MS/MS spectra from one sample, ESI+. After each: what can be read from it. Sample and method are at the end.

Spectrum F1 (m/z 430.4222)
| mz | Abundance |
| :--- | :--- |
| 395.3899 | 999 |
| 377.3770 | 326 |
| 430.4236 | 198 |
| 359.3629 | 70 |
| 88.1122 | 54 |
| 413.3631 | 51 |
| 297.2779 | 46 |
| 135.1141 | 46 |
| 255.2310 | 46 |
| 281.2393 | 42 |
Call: Best ion formula, uncertain: C26H56NO3+. A better scan would help confirm this. RT 222 s.
Fragment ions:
- 88.1122 = C5H14N+
- 377.3770 = C26H49O+ (loss of 2 H2O + NH3)
- 395.3899 = C26H51O2+ (loss of H2O + NH3)
- 430.4236 = C26H56NO3+ (precursor)

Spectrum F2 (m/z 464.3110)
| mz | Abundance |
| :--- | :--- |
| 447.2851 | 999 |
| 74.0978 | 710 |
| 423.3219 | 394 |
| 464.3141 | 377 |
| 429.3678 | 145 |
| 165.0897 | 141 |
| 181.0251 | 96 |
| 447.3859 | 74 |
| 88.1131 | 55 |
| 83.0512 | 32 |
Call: Neutral losses: NH3 to 447.2851. Fragments with one fitting formula: 88.1131 C5H14N+. RT 222 s.

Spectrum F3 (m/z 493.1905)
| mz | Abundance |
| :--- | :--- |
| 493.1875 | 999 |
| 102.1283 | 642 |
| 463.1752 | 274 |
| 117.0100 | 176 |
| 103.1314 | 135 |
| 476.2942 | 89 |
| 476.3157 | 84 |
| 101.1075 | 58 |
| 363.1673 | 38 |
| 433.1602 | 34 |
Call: Fragments with one fitting formula: 102.1283 C6H16N+, 101.1075 C5H13N2+. RT 222 s.

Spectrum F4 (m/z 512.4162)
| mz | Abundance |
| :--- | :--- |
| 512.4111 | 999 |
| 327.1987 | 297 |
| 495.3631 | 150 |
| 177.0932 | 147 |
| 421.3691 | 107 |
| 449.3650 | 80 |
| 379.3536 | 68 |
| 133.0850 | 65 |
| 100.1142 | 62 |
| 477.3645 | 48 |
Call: Not annotated. RT 222 s.

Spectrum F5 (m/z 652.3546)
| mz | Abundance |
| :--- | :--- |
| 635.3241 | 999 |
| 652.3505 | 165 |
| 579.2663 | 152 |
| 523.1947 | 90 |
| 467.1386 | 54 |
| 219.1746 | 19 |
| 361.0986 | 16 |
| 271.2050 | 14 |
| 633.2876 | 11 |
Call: Best ion formula, uncertain: C34H56NO7P2+. RT 223 s.
Fragment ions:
- 467.1386 = C22H29O7P2+
- 579.2663 = C30H45O7P2+ (loss of C4H11N)
- 635.3241 = C34H53O7P2+ (loss of NH3)
- 652.3505 = C34H56NO7P2+ (precursor)

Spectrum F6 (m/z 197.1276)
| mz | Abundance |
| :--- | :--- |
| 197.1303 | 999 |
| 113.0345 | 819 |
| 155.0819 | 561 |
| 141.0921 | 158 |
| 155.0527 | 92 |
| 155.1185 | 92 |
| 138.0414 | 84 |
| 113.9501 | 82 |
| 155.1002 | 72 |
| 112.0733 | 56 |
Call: Candidate ion formulas, none certain: C10H17N2O2+ 0.32. Neutral losses: C3H6 to 155.0819. Fragments with one fitting formula: 155.1185 C8H15N2O+, 141.0921 C8H13O2+. RT 224 s.

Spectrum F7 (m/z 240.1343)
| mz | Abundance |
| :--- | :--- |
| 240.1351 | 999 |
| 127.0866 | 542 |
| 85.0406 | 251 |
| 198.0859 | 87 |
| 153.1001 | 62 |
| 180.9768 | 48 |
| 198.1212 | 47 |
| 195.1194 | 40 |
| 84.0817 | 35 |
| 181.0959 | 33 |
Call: Candidate ion formulas, none certain: C11H18N3O3+ 0.12. Fragments with one fitting formula: 85.0406 C3H5N2O+, 84.0817 C5H10N+. RT 224 s.

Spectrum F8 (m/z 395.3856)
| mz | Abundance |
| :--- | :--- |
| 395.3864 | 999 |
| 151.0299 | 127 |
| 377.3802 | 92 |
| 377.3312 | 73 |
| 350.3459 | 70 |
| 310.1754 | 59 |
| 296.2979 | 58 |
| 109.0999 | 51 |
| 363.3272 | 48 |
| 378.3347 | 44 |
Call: No confident match or formula. RT 225 s.

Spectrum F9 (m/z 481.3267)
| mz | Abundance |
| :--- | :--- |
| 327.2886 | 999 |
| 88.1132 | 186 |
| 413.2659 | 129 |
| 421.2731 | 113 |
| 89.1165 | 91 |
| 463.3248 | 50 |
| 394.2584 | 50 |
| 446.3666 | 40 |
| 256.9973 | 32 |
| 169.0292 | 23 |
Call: Candidate ion formulas, none certain: C26H45N2O6+ 0.18. Neutral losses: C5H8 to 413.2659. Fragments with one fitting formula: 88.1132 C5H14N+. RT 225 s.

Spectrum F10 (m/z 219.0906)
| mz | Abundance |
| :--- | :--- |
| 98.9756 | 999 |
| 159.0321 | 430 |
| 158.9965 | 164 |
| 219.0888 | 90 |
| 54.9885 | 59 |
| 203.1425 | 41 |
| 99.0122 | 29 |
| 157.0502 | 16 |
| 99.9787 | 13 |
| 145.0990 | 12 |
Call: Reads as metal adduct ion. RT 227 s.

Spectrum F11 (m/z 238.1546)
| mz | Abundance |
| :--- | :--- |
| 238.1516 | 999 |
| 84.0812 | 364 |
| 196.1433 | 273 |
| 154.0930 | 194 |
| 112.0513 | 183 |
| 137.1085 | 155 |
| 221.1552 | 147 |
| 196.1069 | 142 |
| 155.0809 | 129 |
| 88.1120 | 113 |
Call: Neutral losses: C2H2O to 196.1433, C3H6 to 196.1069. Fragments with one fitting formula: 137.1085 C8H13N2+, 88.1120 C5H14N+, 84.0812 C5H10N+. RT 227 s.

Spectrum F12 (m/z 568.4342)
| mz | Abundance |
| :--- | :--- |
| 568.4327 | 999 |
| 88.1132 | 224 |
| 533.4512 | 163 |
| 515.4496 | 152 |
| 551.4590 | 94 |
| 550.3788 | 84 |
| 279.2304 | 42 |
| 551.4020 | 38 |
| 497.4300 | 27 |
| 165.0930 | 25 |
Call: Fragments with one fitting formula: 88.1132 C5H14N+. RT 229 s.

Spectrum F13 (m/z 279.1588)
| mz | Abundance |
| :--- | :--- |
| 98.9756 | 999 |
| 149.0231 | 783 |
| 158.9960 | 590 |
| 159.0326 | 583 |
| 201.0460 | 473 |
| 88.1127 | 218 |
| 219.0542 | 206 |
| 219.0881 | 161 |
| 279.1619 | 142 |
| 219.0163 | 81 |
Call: Best ion formula, uncertain: C16H23O4+. May be an in-source fragment. Some main peaks are unassigned, so the spectrum may be mixed. RT 230 s.

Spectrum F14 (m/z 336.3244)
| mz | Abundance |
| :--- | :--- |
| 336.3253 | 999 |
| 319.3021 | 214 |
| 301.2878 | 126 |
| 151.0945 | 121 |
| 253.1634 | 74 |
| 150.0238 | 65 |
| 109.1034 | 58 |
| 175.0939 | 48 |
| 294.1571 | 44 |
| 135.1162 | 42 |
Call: Best ion formula, uncertain: C22H42NO+. RT 230 s.

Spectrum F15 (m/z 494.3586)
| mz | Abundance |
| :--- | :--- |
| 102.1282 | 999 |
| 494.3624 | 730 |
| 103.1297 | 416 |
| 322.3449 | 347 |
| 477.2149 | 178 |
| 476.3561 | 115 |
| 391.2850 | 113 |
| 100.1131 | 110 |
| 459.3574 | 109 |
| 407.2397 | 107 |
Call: A weak lead: LPE O-20:1, C25H52NO6P, [M+H]+. A better scan would help confirm this. RT 231 s.
Fragment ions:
- 100.1131 = C6H14N+
- 102.1282 = C6H16N+
- 322.3449 = C22H44N+
- 494.3624 = C25H53NO6P+ (precursor)

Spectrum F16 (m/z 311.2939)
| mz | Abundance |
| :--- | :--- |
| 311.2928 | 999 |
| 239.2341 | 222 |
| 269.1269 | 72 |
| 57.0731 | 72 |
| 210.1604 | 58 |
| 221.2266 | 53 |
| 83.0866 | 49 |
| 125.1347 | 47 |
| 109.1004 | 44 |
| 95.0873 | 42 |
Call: Composition C20H39O2+; not identified further. A better scan would help confirm this. RT 232 s.

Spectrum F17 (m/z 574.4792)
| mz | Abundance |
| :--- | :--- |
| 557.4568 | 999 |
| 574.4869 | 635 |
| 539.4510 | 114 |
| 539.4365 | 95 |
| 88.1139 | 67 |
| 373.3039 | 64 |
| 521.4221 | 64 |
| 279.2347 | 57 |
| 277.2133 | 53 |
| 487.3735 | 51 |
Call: Composition C36H64NO4+; not identified further. A better scan would help confirm this. RT 233 s.
Fragment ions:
- 557.4568 = C36H61O4+ (loss of NH3)
- 574.4869 = C36H64NO4+ (precursor)

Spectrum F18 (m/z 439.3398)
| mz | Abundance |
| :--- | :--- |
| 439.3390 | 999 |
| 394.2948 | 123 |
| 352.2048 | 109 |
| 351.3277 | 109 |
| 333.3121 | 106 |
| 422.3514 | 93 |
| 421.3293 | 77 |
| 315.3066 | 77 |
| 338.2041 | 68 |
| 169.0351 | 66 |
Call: Best ion formula, uncertain: C26H47O5+. A better scan would help confirm this. RT 238 s.

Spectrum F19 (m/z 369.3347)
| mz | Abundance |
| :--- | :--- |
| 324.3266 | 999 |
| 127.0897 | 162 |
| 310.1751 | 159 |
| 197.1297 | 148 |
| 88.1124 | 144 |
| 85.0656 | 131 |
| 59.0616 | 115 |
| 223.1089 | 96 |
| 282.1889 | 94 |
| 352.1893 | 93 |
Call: Fragments with one fitting formula: 88.1124 C5H14N+, 85.0656 C5H9O+, 59.0616 C2H7N2+. RT 242 s.

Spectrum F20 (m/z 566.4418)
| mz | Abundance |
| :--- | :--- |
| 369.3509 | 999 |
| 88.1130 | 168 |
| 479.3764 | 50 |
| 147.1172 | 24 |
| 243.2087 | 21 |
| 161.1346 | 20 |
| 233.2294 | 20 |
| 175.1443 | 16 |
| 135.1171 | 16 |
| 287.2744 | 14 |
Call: Tentatively cholesteryl galactoside, CC(C)CCCC(C)C1CCC2C3CC=C4CC(OC5OC(CO)C(O)C(O)C5O)CCC4(C)C3CCC12C or a related isomer (C33H56O6, [M+NH4]+). RT 246 s.
Fragment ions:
- 369.3509 = C27H45+
Candidates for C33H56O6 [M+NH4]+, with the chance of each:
- 0.66 cholesteryl galactoside, CC(C)CCCC(C)C1CCC2C3CC=C4CC(OC5OC(CO)C(O)C(O)C5O)CCC4(C)C3CCC12C
- 0.34 something else

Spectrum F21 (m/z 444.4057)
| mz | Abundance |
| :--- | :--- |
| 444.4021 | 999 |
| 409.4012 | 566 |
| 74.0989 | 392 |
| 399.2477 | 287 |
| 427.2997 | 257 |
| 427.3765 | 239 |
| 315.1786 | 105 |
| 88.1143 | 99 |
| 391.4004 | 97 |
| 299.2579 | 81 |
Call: Best ion formula, uncertain: C26H54NO4+. The call may need more than this one scan. RT 248 s.

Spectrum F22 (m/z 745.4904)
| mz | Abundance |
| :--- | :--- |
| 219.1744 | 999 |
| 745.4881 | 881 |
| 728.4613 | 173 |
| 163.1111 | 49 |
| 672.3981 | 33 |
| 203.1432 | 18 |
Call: [M+NH4]+ of C44H61N3O6; best candidate, uncertain: CC(C)(C)c1cc(Cn2c(=O)n(Cc3cc(C(C)(C)C)c(O)c(C(C)(C)C)c3)c(=O)n(Cc3cc(C(C)(C)C)c(O)c(C(C)(C)C)c3)c2=O)ccc1O. RT 249 s.
Fragment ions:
- 163.1111 = C11H15O+
- 219.1744 = C15H23O+
- 728.4613 = C44H62N3O6+ (loss of NH3)
- 745.4881 = C44H65N4O6+ (precursor)
Candidates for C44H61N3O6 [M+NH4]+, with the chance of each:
- 0.67 CC(C)(C)c1cc(Cn2c(=O)n(Cc3cc(C(C)(C)C)c(O)c(C(C)(C)C)c3)c(=O)n(Cc3cc(C(C)(C)C)c(O)c(C(C)(C)C)c3)c2=O)ccc1O
- 0.33 something else

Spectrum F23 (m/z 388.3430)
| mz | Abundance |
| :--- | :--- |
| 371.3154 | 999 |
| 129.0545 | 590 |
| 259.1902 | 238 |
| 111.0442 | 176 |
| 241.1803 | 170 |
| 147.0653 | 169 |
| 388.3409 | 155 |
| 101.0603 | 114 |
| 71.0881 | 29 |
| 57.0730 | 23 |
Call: Likely Di(2-ethylhexyl) adipate, CCCCC(CC)COC(=O)CCCCC(=O)OCC(CC)CCCC (C22H42O4, [M+NH4]+). RT 250 s.
Fragment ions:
- 101.0603 = C5H9O2+
- 111.0442 = C6H7O2+
- 129.0545 = C6H9O3+
- 147.0653 = C6H11O4+
- 259.1902 = C14H27O4+ from *OC(=O)CCCCC(=O)OCC(CC)CCCC
- 371.3154 = C22H43O4+ (loss of NH3)
- 388.3409 = C22H46NO4+ (precursor)
Candidates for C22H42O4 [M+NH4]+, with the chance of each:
- 0.85 Di(2-ethylhexyl) adipate, CCCCC(CC)COC(=O)CCCCC(=O)OCC(CC)CCCC
- 0.07 Dioctyl adipate, CCCCCCCCOC(=O)CCCCC(=O)OCCCCCCCC
- 0.08 something else

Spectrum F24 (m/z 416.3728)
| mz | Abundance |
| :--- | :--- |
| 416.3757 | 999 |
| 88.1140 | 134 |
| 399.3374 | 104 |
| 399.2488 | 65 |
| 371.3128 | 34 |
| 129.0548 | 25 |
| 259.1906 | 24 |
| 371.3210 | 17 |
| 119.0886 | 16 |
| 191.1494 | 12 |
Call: Best ion formula, uncertain: C24H50NO4+. A better scan would help confirm this. RT 250 s.

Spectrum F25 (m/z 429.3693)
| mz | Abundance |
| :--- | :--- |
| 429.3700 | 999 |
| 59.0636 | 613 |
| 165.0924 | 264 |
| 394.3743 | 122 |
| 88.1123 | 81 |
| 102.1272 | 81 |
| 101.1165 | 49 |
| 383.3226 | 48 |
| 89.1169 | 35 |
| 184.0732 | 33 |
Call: Composition C24H49N2O4+; not identified further. This ion alone may not settle the call. RT 250 s.

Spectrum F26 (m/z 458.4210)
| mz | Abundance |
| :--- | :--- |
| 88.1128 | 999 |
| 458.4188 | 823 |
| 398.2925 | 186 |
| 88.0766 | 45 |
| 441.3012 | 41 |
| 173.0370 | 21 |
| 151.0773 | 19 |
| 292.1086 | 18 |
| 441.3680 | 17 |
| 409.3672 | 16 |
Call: Candidate ion formulas, none certain: C27H56NO4+ 0.61. Assuming C27H56NO4+: assigned ions: 88.1128 C5H14N+, 88.0766 C4H10NO+. RT 250 s.

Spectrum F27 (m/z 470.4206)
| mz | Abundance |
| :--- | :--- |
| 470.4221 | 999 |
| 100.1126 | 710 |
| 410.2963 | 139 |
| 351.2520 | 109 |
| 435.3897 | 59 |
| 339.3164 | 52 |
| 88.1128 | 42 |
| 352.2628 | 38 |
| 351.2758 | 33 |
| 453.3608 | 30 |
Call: Candidate ion formulas, none certain: C28H56NO4+ 0.39. Fragments with one fitting formula: 100.1126 C6H14N+, 88.1128 C5H14N+. RT 251 s.

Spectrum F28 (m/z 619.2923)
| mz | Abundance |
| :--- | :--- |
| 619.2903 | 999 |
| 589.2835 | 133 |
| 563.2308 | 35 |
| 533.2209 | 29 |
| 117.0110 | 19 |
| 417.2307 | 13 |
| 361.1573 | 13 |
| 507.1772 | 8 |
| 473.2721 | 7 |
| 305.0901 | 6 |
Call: Neutral losses: CH2O to 589.2835, C4H8 to 563.2308. RT 255 s.

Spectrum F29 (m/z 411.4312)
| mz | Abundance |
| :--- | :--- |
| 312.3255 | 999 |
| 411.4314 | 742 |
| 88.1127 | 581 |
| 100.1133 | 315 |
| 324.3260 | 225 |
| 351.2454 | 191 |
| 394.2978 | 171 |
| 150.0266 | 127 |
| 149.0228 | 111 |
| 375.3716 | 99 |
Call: Best ion formula, uncertain: C26H55N2O+. RT 260 s.
Fragment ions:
- 88.1127 = C5H14N+
- 312.3255 = C20H42NO+ (loss of C6H13N)
- 324.3260 = C21H42NO+ (loss of C5H13N)
- 411.4314 = C26H55N2O+ (precursor)
Candidates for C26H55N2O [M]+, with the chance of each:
- 0.10 diethyl-methyl-[3-(octadecanoylamino)propyl]azanium, CCCCCCCCCCCCCCCCCC(=O)NCCC[N+](C)(CC)CC
- 0.90 something else

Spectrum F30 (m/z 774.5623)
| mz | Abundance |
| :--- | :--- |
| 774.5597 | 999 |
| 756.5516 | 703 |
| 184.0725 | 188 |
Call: Probably PC 34:2;O, C42H80NO9P, as [M+H]+. RT 262 s.
Fragment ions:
- 184.0725 = C5H15NO4P+
- 756.5516 = C42H79NO8P+ (loss of H2O)
- 774.5597 = C42H81NO9P+ (precursor)

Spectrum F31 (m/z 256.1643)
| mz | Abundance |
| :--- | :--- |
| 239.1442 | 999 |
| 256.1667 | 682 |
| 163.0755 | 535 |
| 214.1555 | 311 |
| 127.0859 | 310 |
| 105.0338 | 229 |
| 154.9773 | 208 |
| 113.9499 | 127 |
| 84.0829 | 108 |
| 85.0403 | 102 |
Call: Fragments with one fitting formula: 85.0403 C3H5N2O+. RT 263 s.

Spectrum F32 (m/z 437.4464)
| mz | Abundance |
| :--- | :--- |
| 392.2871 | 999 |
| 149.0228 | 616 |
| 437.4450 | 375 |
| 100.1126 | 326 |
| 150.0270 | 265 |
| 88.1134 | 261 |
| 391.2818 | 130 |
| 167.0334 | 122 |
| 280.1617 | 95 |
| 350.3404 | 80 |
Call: Best ion formula, uncertain: C28H57N2O+. A better scan would help confirm this. RT 264 s.

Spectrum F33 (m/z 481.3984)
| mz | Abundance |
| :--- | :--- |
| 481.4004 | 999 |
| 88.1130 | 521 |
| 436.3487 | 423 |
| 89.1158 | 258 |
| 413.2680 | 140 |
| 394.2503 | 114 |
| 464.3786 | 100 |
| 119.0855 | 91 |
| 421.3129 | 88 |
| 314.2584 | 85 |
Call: Fragments with one fitting formula: 119.0855 C9H11+, 88.1130 C5H14N+. RT 265 s.

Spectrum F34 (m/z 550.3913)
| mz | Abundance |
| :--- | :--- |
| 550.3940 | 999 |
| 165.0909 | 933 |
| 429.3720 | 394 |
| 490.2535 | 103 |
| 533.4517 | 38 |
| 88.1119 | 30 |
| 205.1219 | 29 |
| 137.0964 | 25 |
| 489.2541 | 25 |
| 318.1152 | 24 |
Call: Best ion formula, uncertain: C32H56NO4S+. RT 266 s.
Fragment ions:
- 165.0909 = C10H13O2+
- 429.3720 = C29H49O2+
- 550.3940 = C32H56NO4S+ (precursor)

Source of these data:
Species: Homo sapiens
Run details: material: plasma; clinical group: healthy control; treatment: rest; method: reversed-phase LC-MS, positive mode, QTOF
Project: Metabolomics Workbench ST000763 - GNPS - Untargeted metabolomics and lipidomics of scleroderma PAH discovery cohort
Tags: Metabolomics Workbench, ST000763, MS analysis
